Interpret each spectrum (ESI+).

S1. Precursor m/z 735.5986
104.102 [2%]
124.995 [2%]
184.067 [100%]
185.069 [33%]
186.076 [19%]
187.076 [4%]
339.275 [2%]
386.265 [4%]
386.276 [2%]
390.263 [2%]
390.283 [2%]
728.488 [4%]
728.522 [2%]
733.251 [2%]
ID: Tentative composition C40H84N2O7P+. This ion alone may not settle the call. Retention 2.4 min.

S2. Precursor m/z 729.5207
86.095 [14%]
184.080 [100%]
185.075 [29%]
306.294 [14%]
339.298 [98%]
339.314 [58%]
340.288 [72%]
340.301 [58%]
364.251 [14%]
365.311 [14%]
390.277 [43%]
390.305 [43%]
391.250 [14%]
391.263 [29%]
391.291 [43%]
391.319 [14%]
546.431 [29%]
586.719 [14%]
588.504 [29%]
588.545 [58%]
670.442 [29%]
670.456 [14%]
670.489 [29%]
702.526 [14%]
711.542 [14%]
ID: Tentative composition C40H75NO8P+. What was isolated is the M+1 isotope of that ion. The spectrum may be mixed. Retention 2.4 min.

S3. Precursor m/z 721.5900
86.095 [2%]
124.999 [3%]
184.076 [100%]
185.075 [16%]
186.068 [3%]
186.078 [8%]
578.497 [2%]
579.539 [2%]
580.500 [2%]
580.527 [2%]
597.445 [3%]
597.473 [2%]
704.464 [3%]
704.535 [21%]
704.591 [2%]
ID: Ion C39H82N2O7P+, likely [M+H]+ of C39H81N2O7P; structure open. Retention 2.5 min.
Annotated peaks: 184.076 = C12H10NO+

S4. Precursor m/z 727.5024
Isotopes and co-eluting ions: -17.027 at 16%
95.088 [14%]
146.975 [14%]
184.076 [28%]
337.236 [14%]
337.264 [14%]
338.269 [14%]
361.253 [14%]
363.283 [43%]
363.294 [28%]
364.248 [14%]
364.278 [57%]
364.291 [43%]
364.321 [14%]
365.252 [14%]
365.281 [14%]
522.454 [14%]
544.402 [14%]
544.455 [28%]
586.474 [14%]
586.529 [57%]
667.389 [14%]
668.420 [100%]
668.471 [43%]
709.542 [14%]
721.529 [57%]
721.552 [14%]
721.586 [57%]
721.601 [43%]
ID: Tentative composition C39H72N2O8P+. This ion alone may not settle the call. Retention 2.5 min.

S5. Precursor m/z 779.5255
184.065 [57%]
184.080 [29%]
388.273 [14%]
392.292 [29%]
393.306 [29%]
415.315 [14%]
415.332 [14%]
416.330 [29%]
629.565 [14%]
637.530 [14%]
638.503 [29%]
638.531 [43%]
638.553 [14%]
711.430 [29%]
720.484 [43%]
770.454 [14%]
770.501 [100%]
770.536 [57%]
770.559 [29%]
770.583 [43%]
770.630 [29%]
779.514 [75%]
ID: Tentative composition C41H77N2NaO8P+. This ion alone may not settle the call. The spectrum may be mixed. Retention 2.5 min.

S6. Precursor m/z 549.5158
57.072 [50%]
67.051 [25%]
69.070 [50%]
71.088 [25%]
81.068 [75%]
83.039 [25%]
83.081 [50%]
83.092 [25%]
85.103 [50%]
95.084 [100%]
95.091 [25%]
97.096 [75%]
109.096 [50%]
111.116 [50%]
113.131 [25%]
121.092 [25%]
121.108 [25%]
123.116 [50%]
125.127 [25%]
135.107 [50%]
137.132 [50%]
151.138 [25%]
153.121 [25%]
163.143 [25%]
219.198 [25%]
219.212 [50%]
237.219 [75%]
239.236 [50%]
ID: Fragments with one fitting formula: 163.143 C7H19N2O2+, 113.131 C8H17+, 111.116 C8H15+, 69.070 C5H9+. Retention 2.5 min.

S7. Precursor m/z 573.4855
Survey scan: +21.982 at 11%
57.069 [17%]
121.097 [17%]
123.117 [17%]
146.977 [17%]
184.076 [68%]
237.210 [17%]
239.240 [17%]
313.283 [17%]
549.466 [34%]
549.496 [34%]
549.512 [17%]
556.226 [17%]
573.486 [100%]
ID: Fragments with one fitting formula: 123.117 C9H15+, 57.069 C4H9+. Retention 2.5 min.

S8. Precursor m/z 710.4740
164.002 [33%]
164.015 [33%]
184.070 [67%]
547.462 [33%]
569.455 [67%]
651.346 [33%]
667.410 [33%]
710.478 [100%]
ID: Tentative composition C39H69NO8P+. The spectrum may be mixed. Retention 2.5 min.

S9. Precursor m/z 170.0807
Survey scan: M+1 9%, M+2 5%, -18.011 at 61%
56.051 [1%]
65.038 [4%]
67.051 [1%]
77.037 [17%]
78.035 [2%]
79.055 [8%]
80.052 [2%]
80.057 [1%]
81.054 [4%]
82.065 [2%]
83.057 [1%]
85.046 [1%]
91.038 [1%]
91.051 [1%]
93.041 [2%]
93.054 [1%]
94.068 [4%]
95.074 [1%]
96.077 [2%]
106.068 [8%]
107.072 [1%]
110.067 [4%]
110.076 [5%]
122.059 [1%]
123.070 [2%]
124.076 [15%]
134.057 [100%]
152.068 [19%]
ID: Composition C8H12NO3+; not identified further. This scan alone may not settle the call. Retention 2.5 min.

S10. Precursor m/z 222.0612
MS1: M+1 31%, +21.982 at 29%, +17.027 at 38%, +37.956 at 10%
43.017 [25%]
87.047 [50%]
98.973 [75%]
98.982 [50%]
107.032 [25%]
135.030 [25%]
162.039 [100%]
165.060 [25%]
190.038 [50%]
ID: Mass differences fit C2H4O2 to 162.039. Fragments with one fitting formula: 43.017 C2H3O+. Retention 2.6 min.

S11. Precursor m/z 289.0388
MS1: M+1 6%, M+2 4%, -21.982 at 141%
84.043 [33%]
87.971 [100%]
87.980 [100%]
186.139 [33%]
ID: Reads as inorganic or metal-containing ion. Retention 2.6 min.

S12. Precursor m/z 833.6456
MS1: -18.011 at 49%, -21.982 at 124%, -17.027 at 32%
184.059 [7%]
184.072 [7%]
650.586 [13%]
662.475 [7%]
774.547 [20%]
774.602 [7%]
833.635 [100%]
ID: Tentative composition C47H91N2NaO6P+. This scan alone may not settle the call. Retention 2.7 min.

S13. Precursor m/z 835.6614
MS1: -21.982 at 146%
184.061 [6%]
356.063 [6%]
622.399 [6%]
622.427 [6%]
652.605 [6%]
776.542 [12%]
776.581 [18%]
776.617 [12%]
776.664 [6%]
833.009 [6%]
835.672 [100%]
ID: Tentative composition C47H93N2NaO6P+. Retention 2.7 min.

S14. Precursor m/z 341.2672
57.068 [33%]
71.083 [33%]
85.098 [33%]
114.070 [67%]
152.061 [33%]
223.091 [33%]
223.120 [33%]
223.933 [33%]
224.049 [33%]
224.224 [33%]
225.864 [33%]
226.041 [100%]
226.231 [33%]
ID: Tentative composition C20H37O4+. This ion alone may not settle the call. Some main peaks are unassigned, so the spectrum may be mixed. Retention 2.9 min.

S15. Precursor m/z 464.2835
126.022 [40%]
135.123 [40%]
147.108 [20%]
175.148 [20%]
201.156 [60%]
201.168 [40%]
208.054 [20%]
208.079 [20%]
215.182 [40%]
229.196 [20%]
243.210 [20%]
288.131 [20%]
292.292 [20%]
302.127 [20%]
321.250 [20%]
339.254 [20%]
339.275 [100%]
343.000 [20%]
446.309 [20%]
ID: Tentative composition C26H42NO4S+. Retention 2.9 min.
Annotated peaks: 243.210 = C18H27+ | 229.196 = C17H25+ | 215.182 = C13H27S+ | 208.079 = C11H14NOS+ | 201.168 = C12H25S+ | 175.148 = C13H19+ | 126.022 = C2H8NO3S+

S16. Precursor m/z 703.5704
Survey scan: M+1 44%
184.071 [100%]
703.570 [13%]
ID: Tentative composition C39H78N2O6P+. What was isolated is the M+2 isotope of that ion. Retention 2.9 min.

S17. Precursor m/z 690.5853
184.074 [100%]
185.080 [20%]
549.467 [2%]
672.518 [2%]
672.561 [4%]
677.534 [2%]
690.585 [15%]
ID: Candidate ion formulas, none certain: C39H80NO8+ 0.55. Retention 2.9 min.

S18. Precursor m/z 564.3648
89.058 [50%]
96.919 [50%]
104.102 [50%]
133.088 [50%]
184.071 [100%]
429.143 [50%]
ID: Tentative composition C28H55NO8P+. This ion alone may not settle the call. Retention 2.9 min.

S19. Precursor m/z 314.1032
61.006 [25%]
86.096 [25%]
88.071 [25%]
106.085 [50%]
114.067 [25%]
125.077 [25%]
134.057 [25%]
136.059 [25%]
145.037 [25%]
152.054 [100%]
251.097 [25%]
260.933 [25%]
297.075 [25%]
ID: Mass differences fit NH3 to 297.075. Fragments with one fitting formula: 106.085 C4H12NO2+, 86.096 C5H12N+. Commonly read as 86.096 (leucine or isoleucine immonium), though other structures fit. Retention 2.9 min.

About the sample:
Source: Homo sapiens
Mass spectrometer: ABI Sciex 6600 TripleTOF
Sample: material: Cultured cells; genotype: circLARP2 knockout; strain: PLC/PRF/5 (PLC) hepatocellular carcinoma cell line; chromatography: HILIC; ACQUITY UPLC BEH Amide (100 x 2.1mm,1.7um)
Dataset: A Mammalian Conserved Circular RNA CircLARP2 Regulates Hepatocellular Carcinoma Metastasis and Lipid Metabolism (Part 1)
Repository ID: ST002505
